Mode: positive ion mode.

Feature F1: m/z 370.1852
370.1843 58 precursor
353.1582 76 C17H22N4NaO3+ (NH3 lost)
327.1788 14 C16H24N4NaO2+ (HNCO lost)
322.2177 3
310.1523 91 C16H21N3NaO2+ (CH4N2O lost)
289.7071 3
284.1733 100
76.8959 4
76.8922 6
76.8863 4
76.8814 3
Identity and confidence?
Tentative composition C17H25N5NaO3+. Observed at 267 s.

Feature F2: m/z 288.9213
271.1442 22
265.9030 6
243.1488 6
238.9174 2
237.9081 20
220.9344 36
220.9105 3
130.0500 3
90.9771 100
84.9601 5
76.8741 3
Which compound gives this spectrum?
Reads as inorganic or metal-containing ion. Observed at 273 s.

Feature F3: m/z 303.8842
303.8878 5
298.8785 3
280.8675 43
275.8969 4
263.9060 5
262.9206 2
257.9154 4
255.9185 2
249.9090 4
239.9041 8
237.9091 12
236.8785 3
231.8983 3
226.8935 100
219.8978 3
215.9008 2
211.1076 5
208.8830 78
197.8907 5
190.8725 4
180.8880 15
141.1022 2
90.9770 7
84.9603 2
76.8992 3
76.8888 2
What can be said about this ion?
Reads as inorganic or metal-containing ion. Observed at 275 s.

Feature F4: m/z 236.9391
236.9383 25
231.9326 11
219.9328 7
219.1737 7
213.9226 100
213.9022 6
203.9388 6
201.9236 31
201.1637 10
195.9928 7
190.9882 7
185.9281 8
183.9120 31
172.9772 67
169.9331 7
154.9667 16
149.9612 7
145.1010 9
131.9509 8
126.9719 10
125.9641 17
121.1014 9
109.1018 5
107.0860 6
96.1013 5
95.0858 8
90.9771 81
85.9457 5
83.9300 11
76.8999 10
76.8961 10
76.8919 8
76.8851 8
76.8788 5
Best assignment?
Reads as inorganic or metal-containing ion. Observed at 276 s.

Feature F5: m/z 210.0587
210.0583 100 precursor
192.0476 1 C10H10NOS+ (H2O lost)
151.0751 1 C9H11O2+ (CHNS lost)
145.9917 1
127.9818 1
120.0446 14 C7H6NO+ (C3H6OS lost)
91.0217 14 C3H7OS+
86.9644 2
86.9564 2
84.9604 1
Best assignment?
[M+H]+ of C10H11NO2S; best candidate, uncertain: Aerugine, OCC1CSC(c2ccccc2O)=N1. Likely class: Phenols. Observed at 278 s.
Possible structures for C10H11NO2S [M+H]+ (probability): Aerugine, OCC1CSC(c2ccccc2O)=N1, p=61%; none of these, p=39%

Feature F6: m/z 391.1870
391.1862 83 precursor
373.1757 34 C20H25N2O5+ (H2O lost)
299.1404 2
281.9038 4
257.1283 100 C15H17N2O2+
242.1050 22 C14H14N2O2+•
241.1336 4 C15H17N2O+
167.0340 3
149.0233 40 C8H5O3+
99.0445 5 C5H7O2+
90.9771 9
81.0340 5 C5H5O+
76.8958 2
76.8860 2
76.8799 2
Annotation?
Likely formula C20H26N2O6 ([M+H]+, ion C20H27N2O6+). Observed at 278 s.

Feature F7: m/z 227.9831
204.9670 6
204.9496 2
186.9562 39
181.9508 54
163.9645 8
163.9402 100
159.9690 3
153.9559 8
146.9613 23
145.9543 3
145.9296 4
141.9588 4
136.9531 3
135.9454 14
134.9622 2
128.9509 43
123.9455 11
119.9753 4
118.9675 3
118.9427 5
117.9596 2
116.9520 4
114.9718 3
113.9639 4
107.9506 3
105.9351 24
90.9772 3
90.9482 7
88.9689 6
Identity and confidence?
Reads as inorganic or metal-containing ion. Observed at 279 s.

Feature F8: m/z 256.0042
256.0038 76 precursor
238.9772 100 C10H5Cl2N2O+ (NH3 lost)
90.9771 13
Identity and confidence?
Tentative composition C10H8Cl2N3O+. Observed at 283 s.
Possible structures for C10H7Cl2N3O [M+H]+ (probability): 1-(3,4-dichlorophenyl)imidazole-4-carboxamide, NC(=O)c1cn(-c2ccc(Cl)c(Cl)c2)cn1, p=12%; none of these, p=88%

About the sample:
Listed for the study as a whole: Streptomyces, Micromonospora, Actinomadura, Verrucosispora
Acquired on: Q Exactive
Sample metadata: time: 7 days; extract: ethyl acetate; strain: PTE-052; material: bacterial culture crude extract; medium: medium A1; method: Q Exactive, C18, positive mode
Dataset: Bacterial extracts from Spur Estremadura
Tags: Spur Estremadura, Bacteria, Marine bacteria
